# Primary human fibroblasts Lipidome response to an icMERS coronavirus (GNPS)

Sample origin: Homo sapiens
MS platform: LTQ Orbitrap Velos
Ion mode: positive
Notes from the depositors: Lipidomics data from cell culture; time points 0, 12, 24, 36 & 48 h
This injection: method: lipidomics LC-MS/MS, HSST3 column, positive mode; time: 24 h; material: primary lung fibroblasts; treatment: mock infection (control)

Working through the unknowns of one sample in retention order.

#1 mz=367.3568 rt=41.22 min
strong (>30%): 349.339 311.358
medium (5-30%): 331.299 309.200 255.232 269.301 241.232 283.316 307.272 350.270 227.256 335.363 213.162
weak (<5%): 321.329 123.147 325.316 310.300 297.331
Composition C24H47O2+; not identified further. A better scan would help confirm this. Much of the strong signal is not assigned to this ion.

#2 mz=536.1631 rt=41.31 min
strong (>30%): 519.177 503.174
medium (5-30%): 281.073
Reads as siloxane background ion. A better scan would help confirm this.

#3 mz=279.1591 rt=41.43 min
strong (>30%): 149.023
Tentatively Dibutyl phthalate, CCCCOC(=O)c1ccccc1C(=O)OCCCC or a related isomer (C16H22O4, [M+H]+). Class: Benzene and substituted derivatives.
Ranked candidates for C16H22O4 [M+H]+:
Dibutyl phthalate, CCCCOC(=O)c1ccccc1C(=O)OCCCC, p=51%
Diisobutyl phthalate, CC(C)COC(=O)c1ccccc1C(=O)OCC(C)C, p=7%
MEHP, CCCCC(CC)COC(=O)c1ccccc1C(=O)O, p=5%
other, p=37%
Assigned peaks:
149.023: C8H5O3+

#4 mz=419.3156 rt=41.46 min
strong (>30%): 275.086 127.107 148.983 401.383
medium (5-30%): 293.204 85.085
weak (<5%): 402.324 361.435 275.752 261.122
Composition C26H43O4+; not identified further. A better scan would help confirm this. Much of the strong signal is not assigned to this ion.

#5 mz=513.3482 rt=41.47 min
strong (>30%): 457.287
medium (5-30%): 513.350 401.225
Tentative composition C32H50O3P+.
Ranked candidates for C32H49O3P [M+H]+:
CC(C)COp1oc2c(C(C)(C)C)cc(C(C)(C)C)cc2c2cc(C(C)(C)C)cc(C(C)(C)C)c2o1, p=12%
CCCCOp1oc2c(C(C)(C)C)cc(C(C)(C)C)cc2c2cc(C(C)(C)C)cc(C(C)(C)C)c2o1 (in silico), p=8%
CC(C)COp1oc2c(CC(C)C)cc(CC(C)C)cc2c2cc(CC(C)C)cc(CC(C)C)c2o1, p=4%
other, p=76%
Assigned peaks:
513.350: C32H50O3P+ (precursor)
457.287: C28H42O3P+ (loss of C4H8)
401.225: C24H34O3P+

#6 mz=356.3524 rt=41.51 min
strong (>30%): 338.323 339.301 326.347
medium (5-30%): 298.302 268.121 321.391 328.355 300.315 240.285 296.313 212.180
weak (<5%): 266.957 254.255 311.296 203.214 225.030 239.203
Tentative composition C22H46NO2+.

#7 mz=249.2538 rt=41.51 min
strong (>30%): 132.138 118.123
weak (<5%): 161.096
Low-mass fragments fit 132.138 C7H18NO+, 118.123 C6H16NO+. Formula: undetermined. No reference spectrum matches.

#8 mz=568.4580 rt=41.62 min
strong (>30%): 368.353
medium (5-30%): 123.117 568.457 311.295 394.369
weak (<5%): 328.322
Ion C33H62NO6+, likely [M+H]+ of C33H61NO6; structure open.
Ranked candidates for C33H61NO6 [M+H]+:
CCCCCCCCCCCCCCCCCC(=O)OCCN1C(C)(C)CC(OC(=O)CCC(=O)O)CC1(C)C (in silico), p=21%
other, p=79%
Assigned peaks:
568.457: C33H62NO6+ (precursor)
394.369: C25H48NO2+
368.353: C23H46NO2+
311.295: C20H39O2+
123.117: C9H15+

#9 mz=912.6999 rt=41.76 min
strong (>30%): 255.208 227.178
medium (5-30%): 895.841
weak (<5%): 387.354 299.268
Composition C48H98NO14+; not identified further. A better scan would help confirm this.

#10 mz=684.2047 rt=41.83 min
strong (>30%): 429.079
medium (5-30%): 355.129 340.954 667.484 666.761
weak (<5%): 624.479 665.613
Reads as siloxane background ion. A better scan would help confirm this.

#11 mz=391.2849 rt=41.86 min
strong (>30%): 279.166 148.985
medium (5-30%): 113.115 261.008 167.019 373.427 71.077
Tentative composition C24H39O4+. Much of the strong signal is not assigned to this ion.

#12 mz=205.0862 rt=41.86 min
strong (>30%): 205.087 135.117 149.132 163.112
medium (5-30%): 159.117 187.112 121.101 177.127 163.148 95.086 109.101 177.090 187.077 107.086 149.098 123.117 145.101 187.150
Composition C12H13O3+; not identified further.

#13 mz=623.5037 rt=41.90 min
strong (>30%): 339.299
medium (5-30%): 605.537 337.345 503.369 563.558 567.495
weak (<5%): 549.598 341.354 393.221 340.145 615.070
Composition C41H67O4+; not identified further. A better scan would help confirm this. Much of the strong signal is not assigned to this ion.

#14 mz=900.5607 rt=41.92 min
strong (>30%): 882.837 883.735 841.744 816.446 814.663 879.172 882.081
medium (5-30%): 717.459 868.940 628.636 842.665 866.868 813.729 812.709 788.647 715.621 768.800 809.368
Tentative composition C47H83NO13P+. Another ion of the same compound would help confirm this. Much of the strong signal is not assigned to this ion.

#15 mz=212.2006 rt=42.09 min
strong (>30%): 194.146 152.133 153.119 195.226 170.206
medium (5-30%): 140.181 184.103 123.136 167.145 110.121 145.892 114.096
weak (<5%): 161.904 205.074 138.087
Tentative composition C13H26NO+. A better scan would help confirm this. Much of the strong signal is not assigned to this ion.
